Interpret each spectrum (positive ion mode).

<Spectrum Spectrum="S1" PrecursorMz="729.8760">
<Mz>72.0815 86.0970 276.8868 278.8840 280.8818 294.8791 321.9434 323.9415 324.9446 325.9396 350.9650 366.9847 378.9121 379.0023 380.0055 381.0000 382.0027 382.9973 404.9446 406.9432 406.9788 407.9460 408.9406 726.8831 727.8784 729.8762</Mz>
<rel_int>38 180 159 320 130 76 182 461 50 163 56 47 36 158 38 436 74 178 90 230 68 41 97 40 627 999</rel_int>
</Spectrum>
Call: By mass alone: 86.0970 C5H12N+, 72.0815 C4H10N+. Often a marker: 86.0970 (leucine or isoleucine immonium); isomers are possible. No confident formula. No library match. Retention time: 7.9 min.

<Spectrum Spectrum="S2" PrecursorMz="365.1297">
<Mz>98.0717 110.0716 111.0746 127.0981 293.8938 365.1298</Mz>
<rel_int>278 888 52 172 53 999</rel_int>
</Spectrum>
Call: By mass alone: 127.0981 C5H11N4+, 110.0716 C5H8N3+, 98.0717 C4H8N3+. Often a marker: 110.0716 (histidine immonium); isomers are possible. Formula candidates: C18H23Cl2N4+ (score 0.11, explains 80%). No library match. Retention time: 8.0 min.

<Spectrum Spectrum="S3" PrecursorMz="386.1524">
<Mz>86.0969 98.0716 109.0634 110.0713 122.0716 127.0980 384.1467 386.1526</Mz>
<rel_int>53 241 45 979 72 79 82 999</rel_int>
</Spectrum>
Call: By mass alone: 127.0980 C5H11N4+, 122.0716 C6H8N3+, 110.0713 C5H8N3+, 98.0716 C4H8N3+, 86.0969 C5H12N+. Often a marker: 110.0713 (histidine immonium); isomers are possible. No confident formula. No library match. Retention time: 8.1 min.

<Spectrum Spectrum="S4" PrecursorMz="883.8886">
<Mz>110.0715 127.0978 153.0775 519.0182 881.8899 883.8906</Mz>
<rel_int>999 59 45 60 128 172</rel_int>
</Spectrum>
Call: By mass alone: 127.0978 C5H11N4+, 110.0715 C5H8N3+. Often a marker: 110.0715 (histidine immonium); isomers are possible. No confident formula. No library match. Retention time: 8.2 min.

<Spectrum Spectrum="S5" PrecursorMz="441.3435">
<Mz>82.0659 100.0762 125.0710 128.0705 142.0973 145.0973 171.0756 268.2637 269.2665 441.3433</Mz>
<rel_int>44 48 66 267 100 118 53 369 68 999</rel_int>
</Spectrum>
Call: Formula candidates: C23H45N4O4+ (score 0.63, explains 83%). Top candidate: [M+H]+ of C23H44N4O4. Under C23H45N4O4+: fragments: 268.2637 C17H34NO+, 145.0973 C6H13N2O2+, 142.0973 C6H12N3O+, 128.0705 C6H10NO2+, 125.0710 C6H9N2O+, 100.0762 C5H10NO+, 82.0659 C5H8N+. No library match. Retention time: 8.5 min.

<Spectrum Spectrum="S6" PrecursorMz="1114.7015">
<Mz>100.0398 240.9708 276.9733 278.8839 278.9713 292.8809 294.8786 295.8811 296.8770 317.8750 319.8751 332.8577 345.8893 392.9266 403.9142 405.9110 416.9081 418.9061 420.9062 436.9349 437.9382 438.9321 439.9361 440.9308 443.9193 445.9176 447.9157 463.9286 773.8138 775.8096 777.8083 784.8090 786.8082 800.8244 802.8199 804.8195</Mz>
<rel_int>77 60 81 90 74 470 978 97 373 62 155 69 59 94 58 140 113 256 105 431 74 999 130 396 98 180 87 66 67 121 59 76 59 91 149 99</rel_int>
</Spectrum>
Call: By mass alone: 100.0398 C4H6NO2+. No confident formula. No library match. Retention time: 8.7 min.

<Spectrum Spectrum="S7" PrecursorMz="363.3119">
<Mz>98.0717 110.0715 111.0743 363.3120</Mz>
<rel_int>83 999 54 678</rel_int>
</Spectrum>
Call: Ion formula probably C21H39N4O+. Retention time: 8.9 min.
Possible structures for C21H38N4O [M+H]+ (probability): CCCCCCC=CCCCCCCCC(=O)NCCc1cnc(N)[nH]1 (in silico): 12% | something else: 88%
Peak formulas, by exact mass: 363.3120 C21H39N4O+ precursor | 110.0715 C5H8N3+ | 98.0717 C4H8N3+

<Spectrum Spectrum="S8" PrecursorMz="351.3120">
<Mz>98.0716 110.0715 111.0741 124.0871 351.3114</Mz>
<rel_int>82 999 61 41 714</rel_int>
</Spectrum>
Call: Ion formula probably C20H39N4O+. Retention time: 8.9 min.
Peak formulas, by exact mass: 351.3114 C20H39N4O+ precursor | 124.0871 C6H10N3+ | 110.0715 C5H8N3+ | 98.0716 C4H8N3+

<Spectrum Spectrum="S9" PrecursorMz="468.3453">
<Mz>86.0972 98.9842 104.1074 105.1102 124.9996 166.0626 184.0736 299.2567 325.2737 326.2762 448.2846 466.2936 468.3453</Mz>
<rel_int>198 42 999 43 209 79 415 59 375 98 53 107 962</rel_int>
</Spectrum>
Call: Probably LPC O-15:0, C23H50NO6P, as [M+H]+. Retention time: 9.3 min.
Peak formulas, by exact mass: 468.3453 C23H51NO6P+ precursor | 325.2737 C20H37O3+ | 184.0736 C5H15NO4P+ | 166.0626 C5H13NO3P+ | 124.9996 C2H6O4P+ | 104.1074 C5H14NO+ | 98.9842 H4O4P+ | 86.0972 C5H12N+

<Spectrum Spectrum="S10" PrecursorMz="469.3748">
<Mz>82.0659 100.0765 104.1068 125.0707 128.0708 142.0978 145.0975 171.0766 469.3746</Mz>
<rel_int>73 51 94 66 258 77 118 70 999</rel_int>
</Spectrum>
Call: Formula candidates: C25H49N4O4+ (score 0.59, explains 100%). Top candidate: [M+H]+ of C25H48N4O4. Under C25H49N4O4+: fragments: 171.0766 C7H11N2O3+, 145.0975 C6H13N2O2+, 142.0978 C6H12N3O+, 128.0708 C6H10NO2+, 125.0707 C6H9N2O+, 104.1068 C5H14NO+, 100.0765 C5H10NO+, 82.0659 C5H8N+. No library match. Retention time: 9.4 min.

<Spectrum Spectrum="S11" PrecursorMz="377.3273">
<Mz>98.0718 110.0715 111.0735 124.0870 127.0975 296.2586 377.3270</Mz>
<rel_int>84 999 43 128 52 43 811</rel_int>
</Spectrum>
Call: Formula candidates: C22H41N4O+ (score 0.71, explains 84%). Top candidate: [M+H]+ of C22H40N4O. Under C22H41N4O+: peaks explained: 127.0975 C5H11N4+, 124.0870 C6H10N3+, 110.0715 C5H8N3+, 98.0718 C4H8N3+. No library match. Retention time: 9.6 min.

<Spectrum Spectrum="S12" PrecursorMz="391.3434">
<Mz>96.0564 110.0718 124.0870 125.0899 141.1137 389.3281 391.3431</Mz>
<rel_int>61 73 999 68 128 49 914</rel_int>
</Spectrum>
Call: Ion formula probably C23H43N4O+. Retention time: 9.6 min.
Possible structures for C23H42N4O [M+H]+ (probability): CCCCCCC=CCCCCCCCCC(=O)NCCCc1cnc(N)[nH]1 (in silico): 14% | something else: 86%
Peak formulas, by exact mass: 391.3431 C23H43N4O+ precursor | 141.1137 C6H13N4+ | 124.0870 C6H10N3+ | 110.0718 C5H8N3+ | 96.0564 C4H6N3+

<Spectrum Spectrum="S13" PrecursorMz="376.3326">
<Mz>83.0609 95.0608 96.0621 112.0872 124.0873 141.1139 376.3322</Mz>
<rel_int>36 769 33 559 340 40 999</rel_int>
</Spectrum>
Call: A weak lead: FA 18:1 amide of histamine, C23H41N3O, [M+H]+. Retention time: 10.0 min.
Peak formulas, by exact mass: 376.3322 C23H42N3O+ precursor | 124.0873 C6H10N3+ | 112.0872 C5H10N3+ | 95.0608 C5H7N2+ | 83.0609 C4H7N2+

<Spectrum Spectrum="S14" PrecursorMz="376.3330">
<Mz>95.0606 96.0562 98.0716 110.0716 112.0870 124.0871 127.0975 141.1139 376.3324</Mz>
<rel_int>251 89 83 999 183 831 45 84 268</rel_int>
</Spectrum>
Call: A weak lead: FA 18:1 amide of histamine, C23H41N3O, [M+H]+. Retention time: 10.5 min.
Peak formulas, by exact mass: 376.3324 C23H42N3O+ precursor | 124.0871 C6H10N3+ | 112.0870 C5H10N3+ | 110.0716 C5H8N3+ | 98.0716 C4H8N3+ | 96.0562 C4H6N3+ | 95.0606 C5H7N2+

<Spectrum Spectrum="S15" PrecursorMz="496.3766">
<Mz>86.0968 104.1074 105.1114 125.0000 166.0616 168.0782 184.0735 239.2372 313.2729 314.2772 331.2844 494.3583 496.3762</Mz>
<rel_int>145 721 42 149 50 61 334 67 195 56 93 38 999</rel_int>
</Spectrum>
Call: Probably LPC O-17:0, C25H54NO6P, as [M+H]+. Retention time: 10.9 min.
Peak formulas, by exact mass: 496.3762 C25H55NO6P+ precursor | 239.2372 C16H31O+ | 184.0735 C5H15NO4P+ | 168.0782 C5H15NO3P+ | 125.0000 C2H6O4P+ | 104.1074 C5H14NO+ | 86.0968 C5H12N+

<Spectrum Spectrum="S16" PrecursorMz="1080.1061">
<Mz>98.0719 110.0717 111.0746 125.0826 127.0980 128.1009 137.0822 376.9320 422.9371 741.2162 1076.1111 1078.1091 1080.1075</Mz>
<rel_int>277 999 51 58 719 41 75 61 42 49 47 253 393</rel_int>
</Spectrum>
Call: By mass alone: 127.0980 C5H11N4+, 125.0826 C5H9N4+, 110.0717 C5H8N3+. Often a marker: 110.0717 (histidine immonium); isomers are possible. No confident formula. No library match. Retention time: 11.6 min.

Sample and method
Organism or sample type: Suberea (sponge)
Preparation in this study: Freeze-dried sponge tissue extracted in dichloromethane-methanol 1:1, resuspended in methanol; C18 reversed-phase UPLC, Bruker ImpactII Qq-TOF, positive ESI, data-dependent MS/MS.
Material: frozen sponge tissue
Setting: Solomon Islands
Extract: dichloromethane-methanol (1:1)
Method: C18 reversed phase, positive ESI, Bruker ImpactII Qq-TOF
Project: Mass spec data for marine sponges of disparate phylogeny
